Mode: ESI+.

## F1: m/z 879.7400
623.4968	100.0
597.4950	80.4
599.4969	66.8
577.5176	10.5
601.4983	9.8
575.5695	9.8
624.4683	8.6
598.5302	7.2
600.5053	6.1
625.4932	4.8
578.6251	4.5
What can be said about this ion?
Composition C55H100NaO6+; not identified further. This scan alone may not settle the call. It comes off at 27.6 min.

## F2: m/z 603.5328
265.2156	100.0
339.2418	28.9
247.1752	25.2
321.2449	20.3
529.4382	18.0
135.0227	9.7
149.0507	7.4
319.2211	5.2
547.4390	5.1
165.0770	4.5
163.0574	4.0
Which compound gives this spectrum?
Best ion formula, uncertain: C39H71O4+. This scan alone may not settle the call. Confidence 0.81. It comes off at 28.1 min.
Peaks:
- 265.2156 C17H29O2+

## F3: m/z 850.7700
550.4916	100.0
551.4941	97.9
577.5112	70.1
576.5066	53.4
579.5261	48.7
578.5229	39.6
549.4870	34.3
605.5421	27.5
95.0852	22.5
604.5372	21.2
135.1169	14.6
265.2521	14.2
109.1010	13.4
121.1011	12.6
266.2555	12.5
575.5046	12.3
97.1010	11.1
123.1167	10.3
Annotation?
Low-mass fragments fit 135.1169 C10H15+, 123.1167 C9H15+, 121.1011 C9H13+, 109.1010 C8H13+, 97.1010 C7H13+, 95.0852 C7H11+. It comes off at 27.5 min.

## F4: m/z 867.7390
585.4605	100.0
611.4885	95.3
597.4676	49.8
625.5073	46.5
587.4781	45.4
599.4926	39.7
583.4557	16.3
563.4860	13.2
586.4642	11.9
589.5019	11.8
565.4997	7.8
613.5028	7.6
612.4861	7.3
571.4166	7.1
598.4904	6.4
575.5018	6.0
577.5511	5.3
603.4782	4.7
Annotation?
Composition C54H100NaO6+; not identified further. This scan alone may not settle the call. Much of the strong signal is not assigned to this ion. It comes off at 27.9 min.

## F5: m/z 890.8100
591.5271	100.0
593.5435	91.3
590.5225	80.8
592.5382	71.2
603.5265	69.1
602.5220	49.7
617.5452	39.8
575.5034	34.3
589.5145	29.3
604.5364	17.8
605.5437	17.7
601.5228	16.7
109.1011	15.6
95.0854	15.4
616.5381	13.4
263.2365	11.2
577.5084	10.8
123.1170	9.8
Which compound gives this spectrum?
Best ion formula, uncertain: C56H106NO6+. The selected precursor is its M+2 isotope peak. It comes off at 27.9 min.

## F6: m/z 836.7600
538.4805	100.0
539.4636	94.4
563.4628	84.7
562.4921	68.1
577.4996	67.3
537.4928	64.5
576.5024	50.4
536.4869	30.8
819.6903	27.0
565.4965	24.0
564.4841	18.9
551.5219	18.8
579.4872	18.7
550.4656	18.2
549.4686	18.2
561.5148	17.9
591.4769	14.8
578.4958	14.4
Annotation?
Best ion formula, uncertain: C52H100NO6+. The selected precursor is its M+2 isotope peak. It comes off at 27.4 min.

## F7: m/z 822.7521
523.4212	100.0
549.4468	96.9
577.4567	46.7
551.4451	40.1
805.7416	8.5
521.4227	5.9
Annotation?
Best ion formula, uncertain: C51H100NO6+. This scan alone may not settle the call. Much of the strong signal is not assigned to this ion. It comes off at 27.8 min.

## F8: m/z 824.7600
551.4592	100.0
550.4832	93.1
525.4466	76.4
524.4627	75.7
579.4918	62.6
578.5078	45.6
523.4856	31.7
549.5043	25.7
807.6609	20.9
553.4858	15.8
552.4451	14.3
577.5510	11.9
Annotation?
Best ion formula, uncertain: C51H100NO6+. The selected precursor is its M+2 isotope peak. It comes off at 27.6 min.

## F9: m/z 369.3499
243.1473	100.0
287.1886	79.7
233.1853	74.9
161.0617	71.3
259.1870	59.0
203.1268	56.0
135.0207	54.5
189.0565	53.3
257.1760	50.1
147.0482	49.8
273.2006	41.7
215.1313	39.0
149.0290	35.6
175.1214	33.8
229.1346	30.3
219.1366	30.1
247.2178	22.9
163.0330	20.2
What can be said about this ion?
Composition C27H45+; not identified further. This scan alone may not settle the call. Much of the strong signal is not assigned to this ion. It comes off at 27.9 min.

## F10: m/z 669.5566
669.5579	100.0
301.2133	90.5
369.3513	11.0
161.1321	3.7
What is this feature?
Tentatively the lipid CE 18:3 (C45H74O2, [M+Na]+). Confidence 0.55. It comes off at 27.9 min.
Peaks:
- 161.1321 C12H17+
- 301.2133 C18H30NaO2+
- 369.3513 C27H45+
- 669.5579 C45H74NaO2+ (precursor)

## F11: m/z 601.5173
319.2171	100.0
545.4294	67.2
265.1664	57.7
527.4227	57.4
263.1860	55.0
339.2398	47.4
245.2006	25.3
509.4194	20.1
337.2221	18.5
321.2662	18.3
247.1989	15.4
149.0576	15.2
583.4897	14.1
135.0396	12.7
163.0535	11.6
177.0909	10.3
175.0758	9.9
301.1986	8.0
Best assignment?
Best ion formula, uncertain: C39H69O4+. This scan alone may not settle the call. Much of the strong signal is not assigned to this ion. It comes off at 27.7 min.

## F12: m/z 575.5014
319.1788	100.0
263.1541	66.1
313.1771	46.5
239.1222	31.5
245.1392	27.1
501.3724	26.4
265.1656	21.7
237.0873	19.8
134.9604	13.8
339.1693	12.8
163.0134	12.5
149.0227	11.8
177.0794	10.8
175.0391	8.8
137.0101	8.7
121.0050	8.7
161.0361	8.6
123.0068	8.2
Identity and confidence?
Composition C37H67O4+; not identified further. This scan alone may not settle the call. Much of the strong signal is not assigned to this ion. It comes off at 27.6 min.

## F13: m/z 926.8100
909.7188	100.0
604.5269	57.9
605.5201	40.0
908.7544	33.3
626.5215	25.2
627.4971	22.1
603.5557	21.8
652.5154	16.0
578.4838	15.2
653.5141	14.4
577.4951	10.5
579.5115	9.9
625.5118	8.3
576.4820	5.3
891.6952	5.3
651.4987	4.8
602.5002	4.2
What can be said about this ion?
Best ion formula, uncertain: C59H106NO6+. The selected precursor is its M+2 isotope peak. It comes off at 27.5 min.

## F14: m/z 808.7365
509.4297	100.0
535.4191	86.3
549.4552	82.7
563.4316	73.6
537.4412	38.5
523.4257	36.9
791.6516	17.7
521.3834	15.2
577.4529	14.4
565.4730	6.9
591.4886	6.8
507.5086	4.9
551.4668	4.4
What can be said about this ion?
Best ion formula, uncertain: C50H98NO6+. This scan alone may not settle the call. Much of the strong signal is not assigned to this ion. It comes off at 27.4 min.

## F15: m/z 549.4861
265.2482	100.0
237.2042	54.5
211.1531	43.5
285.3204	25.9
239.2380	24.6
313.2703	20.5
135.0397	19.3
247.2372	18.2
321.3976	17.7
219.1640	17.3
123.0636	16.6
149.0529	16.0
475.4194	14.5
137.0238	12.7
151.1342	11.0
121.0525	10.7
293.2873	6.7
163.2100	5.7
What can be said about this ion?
Composition C35H65O4+; not identified further. This scan alone may not settle the call. Much of the strong signal is not assigned to this ion. It comes off at 27.6 min.

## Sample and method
Species: Homo sapiens
MS platform: LTQ Velos ETD
Study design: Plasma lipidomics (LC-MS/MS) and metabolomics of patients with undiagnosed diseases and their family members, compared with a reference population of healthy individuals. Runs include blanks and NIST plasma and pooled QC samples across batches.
Method: LC-MS/MS lipidomics, positive mode
Clinical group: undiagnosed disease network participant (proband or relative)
Material: blood plasma
Title: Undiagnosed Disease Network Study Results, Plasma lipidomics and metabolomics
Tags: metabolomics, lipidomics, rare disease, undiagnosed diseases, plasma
